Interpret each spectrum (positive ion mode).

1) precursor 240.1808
55.0548 = 16 "C4H7+", 84.0809 = 20, 86.0602 = 81, 89.0598 = 59 "C4H9O2+", 95.0492 = 21 "C6H7O+", 101.0599 = 22 "C5H9O2+", 110.0603 = 21, 122.0603 = 22, 133.0863 = 32, 140.0710 = 18, 141.1026 = 29, 152.0708 = 31, 152.1072 = 42 "C9H14NO+ loss of CH12O4", 154.0500 = 16, 178.0501 = 17, 181.1338 = 15, 182.0452 = 24, 195.1232 = 100 "C8H19O5+ loss of C2H7N", 196.0610 = 47, 206.0452 = 23, 222.1128 = 32, 224.0556 = 19
Call: Ion formula C10H26NO5+; adduct and structure open. Class: Organooxygen compounds. This scan alone may not settle the call. (p = 0.97). tR 0.6 min.

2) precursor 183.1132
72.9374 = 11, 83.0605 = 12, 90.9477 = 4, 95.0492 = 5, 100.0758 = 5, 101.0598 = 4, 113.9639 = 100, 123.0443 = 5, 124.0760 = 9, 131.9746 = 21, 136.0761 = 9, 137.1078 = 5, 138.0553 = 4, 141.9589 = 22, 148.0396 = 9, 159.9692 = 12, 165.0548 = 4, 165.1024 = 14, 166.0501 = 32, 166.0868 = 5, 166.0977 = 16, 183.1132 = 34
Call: Tentative composition C9H15N2O2+. Another ion of the same compound would help confirm this. Much of the strong signal is not assigned to this ion. tR 0.5 min.

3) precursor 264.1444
84.0809 = 5 "C5H10N+", 86.0966 = 16 "C5H12N+", 100.0758 = 6 "C5H10NO+", 101.0598 = 7 "C5H9O2+", 122.0715 = 100, 123.0749 = 4, 131.0581 = 9, 137.1078 = 4, 144.0481 = 24, 150.0777 = 28, 156.1020 = 5 "C8H14NO2+", 166.0864 = 4, 182.1181 = 7 "C10H16NO2+ loss of CH6O4", 200.1287 = 55 "C10H18NO3+ loss of CH2O2 + H2O", 201.1322 = 7, 202.1079 = 5 "C9H16NO4+ loss of C2H6O2", 218.1388 = 13 "C10H20NO4+ loss of CH2O2", 220.1177 = 4, 228.1232 = 20 "C11H18NO4+ loss of 2 H2O", 246.1338 = 56 "C11H20NO5+ loss of H2O", 247.1078 = 6, 247.1368 = 7
Call: Tentative composition C11H22NO6+. (p = 0.89). tR 0.5 min.

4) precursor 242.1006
55.0547 = 7 "C4H7+", 84.0445 = 20 "C4H6NO+", 84.0809 = 6 "C5H10N+", 86.0601 = 18 "C4H8NO+", 86.0965 = 28 "C5H12N+", 101.0599 = 7 "C5H9O2+", 111.0443 = 4 "C6H7O2+", 112.0369 = 8 "C3H7NNaO2+", 129.0661 = 9, 132.1022 = 11 "C6H14NO2+", 141.1026 = 6, 142.0502 = 21 "C6H8NO3+", 152.0708 = 5 "C8H10NO2+ loss of CH7NaO3", 153.0522 = 7 "C6H10NaO3+ loss of C3H7NO2", 154.0501 = 4 "C7H8NO3+ loss of C2H9NaO2", 156.1383 = 4, 196.0609 = 9, 197.1289 = 23, 206.0926 = 6, 224.0903 = 10 "C9H15NNaO4+ loss of H2O", 225.1597 = 9, 242.1007 = 100 "C9H17NNaO5+ (precursor)"
Call: Likely formula C9H17NO5 ([M+Na]+, ion C9H17NNaO5+). (p = 0.73). tR 0.6 min.
Structure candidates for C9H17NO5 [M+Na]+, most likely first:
  pantothenic acid, CC(C)(CO)C(O)C(=O)NCCC(=O)O, p=0.28
  none of these, p=0.72

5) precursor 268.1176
55.0548 = 36 "C4H7+", 69.0451 = 15, 70.0655 = 18 "C4H8N+", 83.0493 = 14 "C5H7O+", 84.0809 = 13 "C5H10N+", 87.0442 = 9 "C4H7O2+", 101.0599 = 59 "C5H9O2+", 113.9639 = 27, 122.0714 = 8, 123.0443 = 91 "C7H7O2+", 140.0710 = 10 "C7H10NO2+", 150.0553 = 11 "C8H8NO2+", 165.0548 = 33 "C9H9O3+", 167.0818 = 17, 168.0658 = 70 "C8H10NO3+", 169.0974 = 25, 179.1545 = 8, 207.0955 = 10, 207.1131 = 9, 250.1076 = 10 "C13H16NO4+ loss of H2O", 251.1394 = 20, 268.1175 = 100 "C13H18NO5+ (precursor)"
Call: Tentative composition C13H18NO5+. This scan alone may not settle the call. (p = 0.81). tR 0.6 min.

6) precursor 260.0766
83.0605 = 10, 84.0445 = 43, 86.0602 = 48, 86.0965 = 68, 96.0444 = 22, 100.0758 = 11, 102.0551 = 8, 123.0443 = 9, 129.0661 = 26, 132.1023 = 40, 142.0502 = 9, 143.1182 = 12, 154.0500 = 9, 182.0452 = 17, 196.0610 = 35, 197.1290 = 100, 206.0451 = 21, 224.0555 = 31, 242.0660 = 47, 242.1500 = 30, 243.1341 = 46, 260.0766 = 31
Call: Precursor loses H2O to 242.0660, 2 H2O to 224.0555, CH2O2 + H2O to 196.0610, C6H8O6 to 84.0445. Low-mass fragments fit 154.0500 C7H8NO3+, 142.0502 C6H8NO3+, 129.0661 C5H9N2O2+, 123.0443 C7H7O2+, 102.0551 C4H8NO2+, 100.0758 C5H10NO+, 96.0444 C5H6NO+, 86.0965 C5H12N+, 86.0602 C4H8NO+, 84.0445 C4H6NO+, 83.0605 C4H7N2+. Commonly read as 86.0965 (leucine or isoleucine immonium), 84.0445 (glutamate or glutamine fragment), though other structures fit. tR 0.6 min.

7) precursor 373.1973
55.0547 = 5 "C4H7+", 70.0655 = 6 "C4H8N+", 72.0811 = 6 "C4H10N+", 84.0445 = 5 "C4H6NO+", 84.0809 = 10 "C5H10N+", 86.0966 = 11 "C5H12N+", 95.0604 = 4 "C5H7N2+", 100.0757 = 4 "C5H10NO+", 101.0599 = 6 "C5H9O2+", 116.0709 = 6 "C5H10NO2+", 120.0811 = 7 "C8H10N+", 129.1024 = 3 "C6H13N2O+", 130.0865 = 4 "C6H12NO2+", 138.0553 = 7 "C7H8NO2+", 146.0926 = 3, 155.0817 = 5 "C7H11N2O2+", 166.0865 = 6 "C9H12NO2+", 200.1397 = 7, 255.1341 = 4 "C12H19N2O4+", 273.1445 = 9 "C12H21N2O5+", 338.1176 = 3, 373.1971 = 100 "C17H29N2O7+ (precursor)"
Call: Tentative composition C17H29N2O7+. Another ion of the same compound would help confirm this. (p = 0.63). tR 0.5 min.

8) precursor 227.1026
70.0655 = 100 "C4H8N+", 84.0445 = 35 "C4H6NO+", 84.0809 = 22 "C5H10N+", 98.0602 = 17 "C5H8NO+", 101.0599 = 13 "C5H9O2+", 109.0762 = 8 "C6H9N2+", 110.0603 = 14 "C6H8NO+", 116.0708 = 28 "C5H10NO2+", 136.0761 = 28 "C8H10NO+ loss of C2H5NO3", 164.0707 = 16 "C9H10NO2+ loss of CH5NO2", 164.1072 = 10, 181.0974 = 37 "C9H13N2O2+ loss of CH2O2", 181.1338 = 9, 182.0816 = 21 "C9H12NO3+ loss of CH3NO", 192.1023 = 17, 192.1134 = 11, 209.0924 = 41 "C10H13N2O3+ loss of H2O", 209.1288 = 22, 210.0764 = 9 "C10H12NO4+ loss of NH3", 210.1128 = 37, 210.1239 = 14, 227.1024 = 19 "C10H15N2O4+ (precursor)"
Call: [M+H]+ of C10H14N2O4; probably Cyclo(Pro-Glu), O=C(O)CCC1NC(=O)C2CCCN2C1=O or a near isomer. Class: Carboxylic acids and derivatives. (p = 0.72). tR 0.5 min.
Structure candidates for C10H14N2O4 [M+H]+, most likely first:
  Cyclo(Pro-Glu), O=C(O)CCC1NC(=O)C2CCCN2C1=O, p=0.72
  none of these, p=0.28

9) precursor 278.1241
81.0337 = 12 "C5H5O+", 84.0809 = 17 "C5H10N+", 85.0285 = 15 "C4H5O2+", 101.0598 = 20 "C5H9O2+", 110.0602 = 33 "C6H8NO+", 111.0443 = 14 "C6H7O2+", 128.0709 = 45 "C6H10NO2+", 143.0706 = 12 "C7H11O3+", 150.0581 = 13, 170.0814 = 22 "C8H12NO3+", 182.0816 = 13 "C9H12NO3+ loss of C2H8O4", 183.0657 = 12 "C9H11O4+ loss of C2H9NO3", 200.0923 = 41 "C9H14NO4+ loss of C2H6O3", 214.1441 = 25, 218.1025 = 16 "C9H16NO5+ loss of C2H4O2", 232.0831 = 21, 242.1024 = 100 "C11H16NO5+ loss of 2 H2O", 242.1388 = 21, 243.1058 = 15, 260.0781 = 27, 260.1131 = 41 "C11H18NO6+ loss of H2O", 260.1494 = 37
Call: Tentative composition C11H20NO7+. (p = 0.57). tR 0.5 min.

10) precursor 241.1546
81.0337 = 7 "C5H5O+", 84.0445 = 8 "C4H6NO+", 84.0810 = 6 "C5H10N+", 99.0442 = 13 "C5H7O2+", 100.0758 = 5 "C5H10NO+", 101.0599 = 12 "C5H9O2+", 110.0603 = 16 "C6H8NO+", 110.0715 = 5, 112.0760 = 8 "C6H10NO+", 117.0549 = 20 "C5H9O3+", 122.0603 = 7 "C7H8NO+", 126.0917 = 42 "C7H12NO+", 127.0505 = 100 "C5H7N2O2+", 138.0918 = 71 "C8H12NO+", 139.0950 = 7, 178.0978 = 6, 196.0611 = 5, 196.1086 = 9, 222.1126 = 7, 223.1442 = 21 "C12H19N2O2+ loss of H2O", 224.0917 = 8, 241.1547 = 46 "C12H21N2O3+ (precursor)"
Call: Tentative composition C12H21N2O3+. (p = 0.86). tR 0.5 min.

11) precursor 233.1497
56.0500 = 9 "C3H6N+", 58.0656 = 3, 74.0603 = 100 "C3H8NO+", 75.0636 = 3, 84.0445 = 3, 84.0809 = 2, 86.0965 = 25 "C5H12N+", 100.0758 = 3, 101.0599 = 3, 101.0711 = 6 "C4H9N2O+", 132.0117 = 2, 132.1023 = 33 "C6H14NO2+", 135.0919 = 3, 142.0865 = 3, 156.1021 = 4, 174.1126 = 3, 187.1445 = 26 "C9H19N2O2+ loss of CH2O2", 188.1480 = 2, 193.9305 = 3, 215.1391 = 6 "C10H19N2O3+ loss of H2O", 216.1232 = 5 "C10H18NO4+ loss of NH3", 233.1496 = 17 "C10H21N2O4+ (precursor)"
Call: Likely formula C10H20N2O4 ([M+H]+, ion C10H21N2O4+). Class: Carboxylic acids and derivatives. (p = 0.97). tR 0.5 min.
Structure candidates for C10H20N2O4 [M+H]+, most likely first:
  Threonylleucine, CC(C)CC(NC(=O)C(N)C(C)O)C(=O)O, p=0.30
  Thr-Ile, CCC(C)C(NC(=O)C(N)C(C)O)C(=O)O, p=0.10
  none of these, p=0.60

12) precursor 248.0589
86.0965 = 9 "C5H12N+", 88.0394 = 4, 98.0601 = 4 "C5H8NO+", 104.0530 = 4, 112.0217 = 3, 116.0708 = 5 "C5H10NO2+", 132.1022 = 5 "C6H14NO2+", 138.0376 = 9 "C7H8NS+", 142.0866 = 4, 144.0658 = 6 "C6H10NO3+", 156.0479 = 3, 158.0271 = 14 "C6H8NO2S+ loss of C3H6O3", 166.0865 = 4, 183.1133 = 5, 184.0431 = 100 "C8H10NO2S+ loss of CH2O2 + H2O", 185.0467 = 9, 194.0817 = 3, 201.1239 = 5, 202.0538 = 10 "C8H12NO3S+ loss of CH2O2", 230.0483 = 75 "C9H12NO4S+ loss of H2O", 231.0520 = 7, 248.0590 = 4 "C9H14NO5S+ (precursor)"
Call: Likely formula C9H13NO5S ([M+H]+, ion C9H14NO5S+). Class: Carboxylic acids and derivatives. (p = 0.89). tR 0.6 min.
Structure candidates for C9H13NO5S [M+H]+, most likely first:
  CSCCC(NC(=O)C=CC(=O)O)C(=O)O, p=0.33
  C=C(C(=O)O)C(=O)NC(CCSC)C(=O)O (in silico), p=0.04
  none of these, p=0.63

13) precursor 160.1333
55.0548 = 11 "C4H7+", 60.0812 = 27 "C3H10N+", 69.0702 = 9 "C5H9+ loss of C3H9NO2", 70.0654 = 5 "C4H8N+ loss of C4H10O2", 72.0447 = 6 "C3H6NO+ loss of C5H12O", 72.9374 = 10, 83.0493 = 6 "C5H7O+ loss of C3H11NO", 85.0649 = 6 "C5H9O+ loss of C3H9NO", 90.9478 = 6, 97.0649 = 14 "C6H9O+ loss of C2H9NO", 98.0602 = 9 "C5H8NO+ loss of C3H10O", 100.0758 = 37 "C5H10NO+ loss of C3H8O", 101.0598 = 41 "C5H9O2+ loss of C3H9N", 102.0915 = 13 "C5H12NO+ loss of C3H6O", 113.9639 = 67, 114.0551 = 5, 114.1279 = 30 "C7H16N+ loss of CH2O2", 131.9746 = 18, 141.9590 = 6, 142.0866 = 13, 142.1229 = 7 "C8H16NO+ loss of H2O", 160.1333 = 100 "C8H18NO2+ (precursor)"
Call: Ion formula C8H18NO2+; adduct and structure open. (p = 0.99). tR 0.4 min.

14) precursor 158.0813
55.9349 = 2, 70.0655 = 2 "C4H8N+ loss of C3H4O3", 72.9374 = 1, 84.0809 = 2 "C5H10N+ loss of C2H2O3", 90.9477 = 1, 97.0077 = 2, 97.0649 = 2 "C6H9O+ loss of CH3NO2", 100.0394 = 1 "C4H6NO2+ loss of C3H6O", 106.9921 = 4, 112.0759 = 24 "C6H10NO+ loss of CH2O2", 112.1122 = 1, 113.0235 = 1 "C5H5O3+ loss of C2H7N", 113.0791 = 2, 113.9639 = 6, 114.0551 = 1 "C5H8NO2+ loss of C2H4O", 125.0028 = 5, 128.9510 = 4, 131.9746 = 1, 135.9458 = 2, 140.0710 = 11 "C7H10NO2+ loss of H2O", 146.9616 = 1, 158.0813 = 100 "C7H12NO3+ (precursor)"
Call: Likely formula C7H11NO3 ([M+H]+, ion C7H12NO3+). (p = 0.74). tR 0.5 min.

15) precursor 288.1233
70.0655 = 11 "C4H8N+", 72.0811 = 19 "C4H10N+", 84.0809 = 10 "C5H10N+", 86.0966 = 42 "C5H12N+", 100.0757 = 6 "C5H10NO+", 116.0708 = 9 "C5H10NO2+", 126.0223 = 6, 126.0916 = 9 "C7H12NO+", 129.1025 = 6, 130.0866 = 9 "C6H12NO2+", 140.0713 = 7 "C7H10NO2+", 143.1182 = 23, 144.1022 = 19, 154.0865 = 7 "C8H12NO2+", 165.0549 = 13 "C9H9O3+", 173.1289 = 11, 185.1653 = 23, 213.1600 = 10, 225.0871 = 9, 226.0715 = 8, 229.1101 = 17 "C14H15NO2+•", 288.1232 = 100 "C16H18NO4+ (precursor)"
Call: Likely formula C16H17NO4 ([M+H]+, ion C16H18NO4+). This scan alone may not settle the call. (p = 0.84). tR 0.6 min.
Structure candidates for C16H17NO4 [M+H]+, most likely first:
  Noroxymorphone, O=C1CCC2(O)C3Cc4ccc(O)c5c4C2(CCN3)C1O5, p=0.42
  Hamayne, OC1C=CC23c4cc5c(cc4CN(CC2O)C3C1)OCO5, p=0.04
  none of these, p=0.54
